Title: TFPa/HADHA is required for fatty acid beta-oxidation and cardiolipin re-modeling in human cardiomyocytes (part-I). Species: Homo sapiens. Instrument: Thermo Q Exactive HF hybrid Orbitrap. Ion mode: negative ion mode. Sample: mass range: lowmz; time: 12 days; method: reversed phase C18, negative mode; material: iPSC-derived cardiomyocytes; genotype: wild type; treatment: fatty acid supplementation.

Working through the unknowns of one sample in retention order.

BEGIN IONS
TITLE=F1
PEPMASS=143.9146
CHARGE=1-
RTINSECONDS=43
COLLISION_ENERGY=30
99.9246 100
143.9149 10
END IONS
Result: Likely inorganic or metal-containing ion. (p = 0.65)

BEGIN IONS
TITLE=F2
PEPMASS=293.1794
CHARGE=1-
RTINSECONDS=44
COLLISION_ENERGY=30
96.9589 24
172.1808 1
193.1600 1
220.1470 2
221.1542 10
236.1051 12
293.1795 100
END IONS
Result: Best ion formula, uncertain: C14H29O4S-. The call may need more than this one scan.

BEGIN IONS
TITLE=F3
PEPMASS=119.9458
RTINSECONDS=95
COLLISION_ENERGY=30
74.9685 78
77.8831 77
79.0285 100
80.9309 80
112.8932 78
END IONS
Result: Likely inorganic or metal-containing ion. (p = 0.65) The spectrum may be mixed.

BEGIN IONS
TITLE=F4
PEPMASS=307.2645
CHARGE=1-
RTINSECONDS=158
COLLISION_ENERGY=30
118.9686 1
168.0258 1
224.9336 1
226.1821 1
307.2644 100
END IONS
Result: Best ion formula, uncertain: C20H35O2-.

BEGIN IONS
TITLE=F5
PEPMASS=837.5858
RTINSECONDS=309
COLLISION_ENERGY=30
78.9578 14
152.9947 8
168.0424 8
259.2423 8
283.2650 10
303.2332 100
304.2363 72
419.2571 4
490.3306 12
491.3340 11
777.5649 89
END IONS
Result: Ion formula C47H83NO9P-; adduct and structure open. The selected precursor is its M+1 isotope peak.

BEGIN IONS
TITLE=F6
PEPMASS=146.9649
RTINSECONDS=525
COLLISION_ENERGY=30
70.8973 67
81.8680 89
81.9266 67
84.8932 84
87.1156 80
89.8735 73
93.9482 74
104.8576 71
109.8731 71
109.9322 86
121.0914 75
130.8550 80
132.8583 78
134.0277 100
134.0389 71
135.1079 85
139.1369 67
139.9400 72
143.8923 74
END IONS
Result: Likely inorganic or metal-containing ion. (p = 0.65)

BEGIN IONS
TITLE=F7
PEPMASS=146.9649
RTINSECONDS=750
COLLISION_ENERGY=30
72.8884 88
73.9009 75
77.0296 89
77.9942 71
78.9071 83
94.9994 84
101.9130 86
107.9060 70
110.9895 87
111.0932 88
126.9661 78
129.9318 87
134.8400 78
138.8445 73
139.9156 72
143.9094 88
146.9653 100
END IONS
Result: Likely inorganic or metal-containing ion. (p = 0.65)

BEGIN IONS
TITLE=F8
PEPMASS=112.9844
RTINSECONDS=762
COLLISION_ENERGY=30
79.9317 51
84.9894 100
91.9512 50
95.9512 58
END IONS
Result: Likely inorganic or metal-containing ion. (p = 0.65)
